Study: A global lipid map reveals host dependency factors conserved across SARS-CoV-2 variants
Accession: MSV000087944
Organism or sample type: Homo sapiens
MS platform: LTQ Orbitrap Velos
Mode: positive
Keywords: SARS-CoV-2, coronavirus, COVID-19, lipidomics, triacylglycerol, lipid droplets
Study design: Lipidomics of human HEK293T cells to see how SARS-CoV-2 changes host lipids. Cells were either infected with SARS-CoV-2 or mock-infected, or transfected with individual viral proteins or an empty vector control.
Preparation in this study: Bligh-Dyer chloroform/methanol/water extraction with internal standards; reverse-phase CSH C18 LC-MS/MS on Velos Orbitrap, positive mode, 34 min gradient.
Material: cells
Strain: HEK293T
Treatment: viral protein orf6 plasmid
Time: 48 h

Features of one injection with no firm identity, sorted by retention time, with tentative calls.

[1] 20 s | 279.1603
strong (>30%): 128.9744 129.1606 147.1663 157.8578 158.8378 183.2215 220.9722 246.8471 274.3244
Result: Best ion formula, uncertain: C16H23O4+. A better scan would help confirm this.

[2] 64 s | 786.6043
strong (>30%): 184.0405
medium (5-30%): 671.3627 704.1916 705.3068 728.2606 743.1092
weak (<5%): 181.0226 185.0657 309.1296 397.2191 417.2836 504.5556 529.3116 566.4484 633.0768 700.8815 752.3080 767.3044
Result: Best ion formula, uncertain: C44H85NO8P+. A better scan would help confirm this.
Fragment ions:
- 184.0405: C11H6NO2+

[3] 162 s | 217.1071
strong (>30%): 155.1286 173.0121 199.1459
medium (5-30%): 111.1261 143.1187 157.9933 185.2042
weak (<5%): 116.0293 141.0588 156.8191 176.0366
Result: Best ion formula, uncertain: C10H17O5+. A better scan would help confirm this. Much of the strong signal is not assigned to this ion.

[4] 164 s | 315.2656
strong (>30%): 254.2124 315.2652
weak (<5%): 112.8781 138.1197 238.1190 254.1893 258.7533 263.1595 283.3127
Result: Candidate ion formulas, none certain: C17H35N2O3+ 0.40.

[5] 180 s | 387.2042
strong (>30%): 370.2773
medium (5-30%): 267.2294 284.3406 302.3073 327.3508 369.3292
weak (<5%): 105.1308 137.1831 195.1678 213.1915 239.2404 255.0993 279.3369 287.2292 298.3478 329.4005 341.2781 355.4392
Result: Composition C20H27N4O4+; not identified further. A better scan would help confirm this. Much of the strong signal is not assigned to this ion.

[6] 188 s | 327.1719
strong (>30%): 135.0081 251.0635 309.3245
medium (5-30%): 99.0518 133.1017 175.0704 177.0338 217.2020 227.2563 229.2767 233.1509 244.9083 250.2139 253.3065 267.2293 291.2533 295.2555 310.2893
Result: Best ion formula, uncertain: C19H23N2O3+. A better scan would help confirm this. Much of the strong signal is not assigned to this ion.

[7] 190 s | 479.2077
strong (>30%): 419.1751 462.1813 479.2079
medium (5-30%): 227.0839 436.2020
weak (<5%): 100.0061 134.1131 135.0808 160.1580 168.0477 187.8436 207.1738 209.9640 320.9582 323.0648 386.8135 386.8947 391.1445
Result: Precursor loses NH3 to 462.1813, HNCO to 436.2020. By mass alone: 135.0808 C9H11O+.

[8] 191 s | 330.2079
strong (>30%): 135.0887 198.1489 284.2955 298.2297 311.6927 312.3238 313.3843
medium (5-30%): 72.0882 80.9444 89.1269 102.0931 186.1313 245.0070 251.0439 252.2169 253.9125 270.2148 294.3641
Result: Best ion formula, uncertain: C20H28NO3+. A better scan would help confirm this. Much of the strong signal is not assigned to this ion.

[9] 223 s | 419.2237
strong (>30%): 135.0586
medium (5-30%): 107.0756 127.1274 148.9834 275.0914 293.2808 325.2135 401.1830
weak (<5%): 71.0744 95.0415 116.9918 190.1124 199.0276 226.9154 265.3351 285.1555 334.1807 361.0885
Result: No confident match or formula.

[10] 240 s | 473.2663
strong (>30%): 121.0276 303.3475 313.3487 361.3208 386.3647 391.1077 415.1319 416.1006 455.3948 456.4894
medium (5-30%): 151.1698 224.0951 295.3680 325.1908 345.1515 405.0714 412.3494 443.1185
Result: Best ion formula, uncertain: C26H37N2O6+. This ion alone may not settle the call. Much of the strong signal is not assigned to this ion.

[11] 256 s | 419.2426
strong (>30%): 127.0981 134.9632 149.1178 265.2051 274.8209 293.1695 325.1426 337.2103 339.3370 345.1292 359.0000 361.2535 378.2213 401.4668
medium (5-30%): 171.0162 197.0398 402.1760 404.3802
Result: By mass alone: 149.1178 C7H17O3+, 127.0981 C5H11N4+.

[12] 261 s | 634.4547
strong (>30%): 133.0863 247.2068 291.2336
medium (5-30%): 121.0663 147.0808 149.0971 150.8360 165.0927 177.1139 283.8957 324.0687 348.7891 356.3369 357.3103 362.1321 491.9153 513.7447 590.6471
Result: Tentatively Nonoxynol-9, CCCCCCCCCc1ccc(OCCOCCOCCOCCOCCOCCOCCOCCOCCO)cc1 (C33H60O10, [M+NH4]+). A better scan would help confirm this.
Ranked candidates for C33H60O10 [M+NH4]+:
- Nonoxynol-9, CCCCCCCCCc1ccc(OCCOCCOCCOCCOCCOCCOCCOCCOCCO)cc1: 0.66
- none of these: 0.34
Fragment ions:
- 291.2336: C19H31O2+
- 247.2068: C17H27O+
- 149.0971: C10H13O+
- 147.0808: C10H11O+
- 133.0863: C6H13O3+

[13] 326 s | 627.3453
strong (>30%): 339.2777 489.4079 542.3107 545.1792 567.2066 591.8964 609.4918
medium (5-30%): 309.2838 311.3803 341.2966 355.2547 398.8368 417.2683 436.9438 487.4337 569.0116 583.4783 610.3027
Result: Composition C38H47N2O6+; not identified further. This ion alone may not settle the call. Much of the strong signal is not assigned to this ion.

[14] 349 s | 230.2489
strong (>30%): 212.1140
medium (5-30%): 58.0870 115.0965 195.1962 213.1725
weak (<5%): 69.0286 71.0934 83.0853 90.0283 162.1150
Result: Best ion formula, uncertain: C14H32NO+. Possibly formed in the source. Much of the strong signal is not assigned to this ion.

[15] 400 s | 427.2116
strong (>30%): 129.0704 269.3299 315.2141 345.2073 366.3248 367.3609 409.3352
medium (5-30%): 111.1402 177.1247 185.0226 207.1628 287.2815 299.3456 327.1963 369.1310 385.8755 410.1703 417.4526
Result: By mass alone: 129.0704 C10H9+.

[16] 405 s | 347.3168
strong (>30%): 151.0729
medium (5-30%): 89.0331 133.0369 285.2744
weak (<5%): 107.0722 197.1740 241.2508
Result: Composition C20H43O4+; not identified further. A better scan would help confirm this. Much of the strong signal is not assigned to this ion.

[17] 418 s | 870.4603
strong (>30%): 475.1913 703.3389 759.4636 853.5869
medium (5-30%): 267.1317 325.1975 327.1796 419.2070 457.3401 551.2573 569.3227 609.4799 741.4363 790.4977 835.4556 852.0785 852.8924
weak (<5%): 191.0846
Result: Best ion formula, uncertain: C54H64NO9+. A better scan would help confirm this. Much of the strong signal is not assigned to this ion.

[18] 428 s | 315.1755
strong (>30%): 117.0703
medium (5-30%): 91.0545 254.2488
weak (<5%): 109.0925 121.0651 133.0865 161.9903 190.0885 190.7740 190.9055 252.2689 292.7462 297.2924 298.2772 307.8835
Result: Candidate ion formulas, none certain: C23H23O+ 0.89. Under C23H23O+: peaks explained: 117.0703 C9H9+, 91.0545 C7H7+.

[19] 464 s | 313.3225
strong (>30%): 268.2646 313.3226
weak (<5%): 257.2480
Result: Ion C19H41N2O+, likely [M+H]+ of C19H40N2O; structure open. A better scan would help confirm this.
Ranked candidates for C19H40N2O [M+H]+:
- N-[3-(dimethylamino)propyl]tetradecanamide, CCCCCCCCCCCCCC(=O)NCCCN(C)C: 0.35
- N-[2-(dimethylamino)ethyl]pentadecanamide, CCCCCCCCCCCCCCC(=O)NCCN(C)C: 0.14
- N-[2-(dimethylamino)ethyl]-N-methyltetradecanamide, CCCCCCCCCCCCCC(=O)N(C)CCN(C)C: 0.06
- N-[3-(dimethylamino)propyl]-2-hexyloctanamide, CCCCCCC(CCCCCC)C(=O)NCCCN(C)C: 0.05
- none of these: 0.40
Fragment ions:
- 313.3226: C19H41N2O+ (precursor)
- 268.2646: C17H34NO+ (C2H7N lost)

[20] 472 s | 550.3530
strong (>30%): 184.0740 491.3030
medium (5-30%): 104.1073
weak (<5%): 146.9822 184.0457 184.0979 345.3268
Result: Ion C27H53NO8P+, likely [M+H]+ of C27H52NO8P; structure open. Likely class: Glycerophospholipids.
Ranked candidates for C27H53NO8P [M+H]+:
- CCCCCCCCC=CCCCCCCCC(=O)OCC(COP(=O)(O)OCC[N+](C)(C)C)OC=O: 0.18
- CCCCCCCCC=CCCCCCCCC(=O)OC(COC=O)COP(=O)(O)OCC[N+](C)(C)C: 0.06
- none of these: 0.76
Fragment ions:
- 184.0740: C5H15NO4P+
- 104.1073: C5H14NO+

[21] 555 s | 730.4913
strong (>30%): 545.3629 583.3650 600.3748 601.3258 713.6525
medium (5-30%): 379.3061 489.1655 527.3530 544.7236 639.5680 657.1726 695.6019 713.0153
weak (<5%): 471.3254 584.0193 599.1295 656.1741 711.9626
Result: Best ion formula, uncertain: C42H68NO9+. Much of the strong signal is not assigned to this ion.

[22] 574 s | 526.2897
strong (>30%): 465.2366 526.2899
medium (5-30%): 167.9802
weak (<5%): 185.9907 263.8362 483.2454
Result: Candidate ion formulas, none certain: C24H50NO5P2S+ 0.86. The first would be C24H49NO5P2S as [M+H]+.

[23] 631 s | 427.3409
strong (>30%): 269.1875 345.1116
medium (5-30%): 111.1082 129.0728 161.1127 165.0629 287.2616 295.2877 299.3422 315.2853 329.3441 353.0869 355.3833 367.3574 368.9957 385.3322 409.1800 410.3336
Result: Composition C23H48NaO5+; not identified further. This ion alone may not settle the call. Much of the strong signal is not assigned to this ion.

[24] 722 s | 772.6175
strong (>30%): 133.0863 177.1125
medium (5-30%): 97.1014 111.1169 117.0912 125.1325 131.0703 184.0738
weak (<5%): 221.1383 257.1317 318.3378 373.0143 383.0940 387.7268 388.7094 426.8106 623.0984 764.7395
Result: Tentatively CCCCCCCCCCCCCCCCCCOCCOCCOCCOCCOCCOCCOCCOCCOCCOCCOCCO or a related isomer (C40H82O12, [M+NH4]+). Likely class: Organooxygen compounds.
Ranked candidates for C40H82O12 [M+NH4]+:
- CCCCCCCCCCCCCCCCCCOCCOCCOCCOCCOCCOCCOCCOCCOCCOCCOCCO: 0.60
- none of these: 0.40
Fragment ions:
- 184.0738: C9H12O4+•
- 177.1125: C8H17O4+
- 133.0863: C6H13O3+
- 131.0703: C6H11O3+
- 125.1325: C9H17+
- 117.0912: C6H13O2+
- 111.1169: C8H15+
- 97.1014: C7H13+

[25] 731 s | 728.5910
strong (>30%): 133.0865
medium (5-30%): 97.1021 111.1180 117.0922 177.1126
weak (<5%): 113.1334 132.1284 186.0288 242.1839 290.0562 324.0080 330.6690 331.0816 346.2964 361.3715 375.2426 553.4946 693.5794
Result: Tentatively CCCCCCCCCCCCCCCCCCOCCOCCOCCOCCOCCOCCOCCOCCOCCOCCO or a related isomer (C38H78O11, [M+NH4]+). Likely class: Organooxygen compounds.
Ranked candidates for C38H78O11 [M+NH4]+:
- CCCCCCCCCCCCCCCCCCOCCOCCOCCOCCOCCOCCOCCOCCOCCOCCO: 0.60
- none of these: 0.40
Fragment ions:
- 117.0922: C6H13O2+
- 113.1334: C8H17+
- 111.1180: C8H15+
- 97.1021: C7H13+
